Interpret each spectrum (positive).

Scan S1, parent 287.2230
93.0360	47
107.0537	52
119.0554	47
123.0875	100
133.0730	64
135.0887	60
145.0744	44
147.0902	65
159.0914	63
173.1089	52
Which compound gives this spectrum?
No confident formula. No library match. Retention 390 s.

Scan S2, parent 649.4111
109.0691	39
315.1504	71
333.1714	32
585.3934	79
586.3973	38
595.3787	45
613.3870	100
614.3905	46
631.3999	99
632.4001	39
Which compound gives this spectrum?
Best ion formula, uncertain: C40H57O7+. A better scan would help confirm this. Retention 382 s.

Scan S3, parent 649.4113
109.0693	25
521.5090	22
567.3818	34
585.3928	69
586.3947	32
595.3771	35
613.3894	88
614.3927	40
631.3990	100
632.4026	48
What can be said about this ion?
Best ion formula, uncertain: C40H57O7+. Retention 379 s.

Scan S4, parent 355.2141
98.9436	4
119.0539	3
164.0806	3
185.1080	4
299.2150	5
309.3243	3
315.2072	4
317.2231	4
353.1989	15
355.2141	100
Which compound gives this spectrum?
No confident formula. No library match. Retention 390 s.

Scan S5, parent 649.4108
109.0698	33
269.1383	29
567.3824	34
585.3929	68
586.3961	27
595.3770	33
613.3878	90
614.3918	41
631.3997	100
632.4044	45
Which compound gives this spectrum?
Best ion formula, uncertain: C40H57O7+. Retention 376 s.

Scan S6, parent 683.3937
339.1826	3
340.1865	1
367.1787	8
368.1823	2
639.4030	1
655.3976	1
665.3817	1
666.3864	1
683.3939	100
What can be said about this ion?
Neutral losses: H2O to 665.3817, CO2 to 639.4030. No confident formula. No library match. Retention 385 s.

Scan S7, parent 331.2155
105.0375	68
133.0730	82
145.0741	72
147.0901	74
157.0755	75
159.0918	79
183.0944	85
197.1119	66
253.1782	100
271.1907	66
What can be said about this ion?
By mass alone: 157.0755 C10H9N2+. No confident formula. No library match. Retention 373 s.

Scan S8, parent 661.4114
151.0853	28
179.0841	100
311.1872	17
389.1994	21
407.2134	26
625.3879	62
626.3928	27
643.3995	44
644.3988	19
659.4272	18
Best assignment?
Neutral losses: H2O to 643.3995, 2 H2O to 625.3879. No confident formula. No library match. Retention 390 s.

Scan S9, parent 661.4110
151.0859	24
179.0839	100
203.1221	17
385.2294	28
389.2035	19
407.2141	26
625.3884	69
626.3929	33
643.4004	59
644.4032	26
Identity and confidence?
Neutral losses: H2O to 643.4004, 2 H2O to 625.3884. No confident formula. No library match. Retention 385 s.

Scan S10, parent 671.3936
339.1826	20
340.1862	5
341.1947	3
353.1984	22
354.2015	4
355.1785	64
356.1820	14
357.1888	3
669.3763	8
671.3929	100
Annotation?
Best ion formula, uncertain: C40H56NaO7+. This ion alone may not settle the call. Retention 379 s.

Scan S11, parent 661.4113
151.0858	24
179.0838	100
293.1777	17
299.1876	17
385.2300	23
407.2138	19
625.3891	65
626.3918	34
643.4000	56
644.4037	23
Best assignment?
Neutral losses: H2O to 643.4000, 2 H2O to 625.3891. No confident formula. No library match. Retention 386 s.

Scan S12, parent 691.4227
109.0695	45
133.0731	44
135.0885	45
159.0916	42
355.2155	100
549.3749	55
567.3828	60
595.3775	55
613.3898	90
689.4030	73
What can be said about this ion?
No confident formula. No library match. Retention 389 s.

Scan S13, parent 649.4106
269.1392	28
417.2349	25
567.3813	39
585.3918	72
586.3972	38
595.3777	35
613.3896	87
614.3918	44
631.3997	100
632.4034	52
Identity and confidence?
Best ion formula, uncertain: C40H57O7+. Retention 380 s.

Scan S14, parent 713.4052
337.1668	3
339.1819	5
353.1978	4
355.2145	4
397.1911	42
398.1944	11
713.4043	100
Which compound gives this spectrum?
Best ion formula, uncertain: C42H58NaO8+. This ion alone may not settle the call. Retention 374 s.

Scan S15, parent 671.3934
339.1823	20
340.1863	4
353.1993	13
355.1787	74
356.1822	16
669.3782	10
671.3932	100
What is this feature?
Best ion formula, uncertain: C40H56NaO7+. This ion alone may not settle the call. Retention 380 s.

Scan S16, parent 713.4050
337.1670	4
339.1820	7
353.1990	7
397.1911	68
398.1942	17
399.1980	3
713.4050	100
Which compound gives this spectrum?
Best ion formula, uncertain: C42H58NaO8+. This ion alone may not settle the call. Retention 372 s.

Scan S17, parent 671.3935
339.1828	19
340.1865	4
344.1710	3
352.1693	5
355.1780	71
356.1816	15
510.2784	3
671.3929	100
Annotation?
Best ion formula, uncertain: C40H56NaO7+. This ion alone may not settle the call. Retention 375 s.

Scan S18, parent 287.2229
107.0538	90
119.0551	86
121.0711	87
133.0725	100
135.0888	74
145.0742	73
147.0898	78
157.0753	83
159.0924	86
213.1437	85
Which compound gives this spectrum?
No confident formula. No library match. Retention 396 s.

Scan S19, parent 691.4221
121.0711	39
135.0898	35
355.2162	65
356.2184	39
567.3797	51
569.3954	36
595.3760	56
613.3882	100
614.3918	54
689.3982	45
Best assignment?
Best ion formula, uncertain: C42H59O8+. A better scan would help confirm this. Retention 374 s.

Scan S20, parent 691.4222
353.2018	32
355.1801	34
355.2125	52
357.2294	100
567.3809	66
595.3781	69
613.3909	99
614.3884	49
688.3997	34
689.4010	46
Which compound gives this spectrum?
Best ion formula, uncertain: C42H59O8+. A better scan would help confirm this. Retention 377 s.

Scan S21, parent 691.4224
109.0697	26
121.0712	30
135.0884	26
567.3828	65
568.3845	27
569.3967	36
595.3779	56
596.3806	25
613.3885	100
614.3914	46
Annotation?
Best ion formula, uncertain: C42H59O8+. A better scan would help confirm this. Retention 372 s.

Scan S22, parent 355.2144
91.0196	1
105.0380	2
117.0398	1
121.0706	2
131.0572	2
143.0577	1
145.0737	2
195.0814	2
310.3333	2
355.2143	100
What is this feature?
No confident formula. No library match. Retention 396 s.

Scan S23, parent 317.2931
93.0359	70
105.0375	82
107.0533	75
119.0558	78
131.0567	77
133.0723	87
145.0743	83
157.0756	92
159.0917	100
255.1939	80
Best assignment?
No confident formula. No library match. Retention 393 s.

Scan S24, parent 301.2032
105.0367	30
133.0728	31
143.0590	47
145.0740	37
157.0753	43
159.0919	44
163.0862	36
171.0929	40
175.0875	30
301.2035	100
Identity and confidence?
No confident formula. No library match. Retention 395 s.

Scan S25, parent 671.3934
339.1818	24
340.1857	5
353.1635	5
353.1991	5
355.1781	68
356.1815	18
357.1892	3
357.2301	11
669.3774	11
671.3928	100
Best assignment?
Best ion formula, uncertain: C40H56NaO7+. This ion alone may not settle the call. Retention 377 s.

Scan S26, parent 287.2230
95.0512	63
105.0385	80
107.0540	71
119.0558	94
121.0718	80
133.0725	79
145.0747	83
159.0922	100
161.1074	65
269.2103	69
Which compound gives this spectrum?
By mass alone: 161.1074 C10H13N2+. No confident formula. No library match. Retention 398 s.

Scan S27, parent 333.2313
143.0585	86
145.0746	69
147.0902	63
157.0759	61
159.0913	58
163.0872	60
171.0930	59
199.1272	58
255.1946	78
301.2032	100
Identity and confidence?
By mass alone: 157.0759 C10H9N2+. No confident formula. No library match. Retention 394 s.

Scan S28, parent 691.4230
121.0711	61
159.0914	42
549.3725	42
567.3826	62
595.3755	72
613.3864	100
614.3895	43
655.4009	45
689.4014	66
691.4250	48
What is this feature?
Neutral losses: 2 H2O to 655.4009. No confident formula. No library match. Retention 387 s.

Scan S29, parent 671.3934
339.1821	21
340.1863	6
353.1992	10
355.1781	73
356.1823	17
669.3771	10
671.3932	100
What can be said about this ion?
Best ion formula, uncertain: C40H56NaO7+. This ion alone may not settle the call. Retention 382 s.

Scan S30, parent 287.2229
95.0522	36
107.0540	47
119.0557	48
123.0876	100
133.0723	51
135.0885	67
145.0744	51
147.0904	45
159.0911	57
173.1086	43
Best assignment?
No confident formula. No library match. Retention 391 s.

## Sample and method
Source: Sarcophyton glaucum
Instrument: maXis
Study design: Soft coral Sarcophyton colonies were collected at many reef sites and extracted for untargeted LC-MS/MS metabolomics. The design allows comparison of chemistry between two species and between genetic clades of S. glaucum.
Extract: dichloromethane-methanol (1:1)
Method: C18 reverse phase, ESI positive, maXis
Latitude and longitude as deposited: 7.18 N, 134.36 E
Genotype: clade F
Material: soft coral tissue, dried
Title: Sarcophyton coral samples from Palau
Accession: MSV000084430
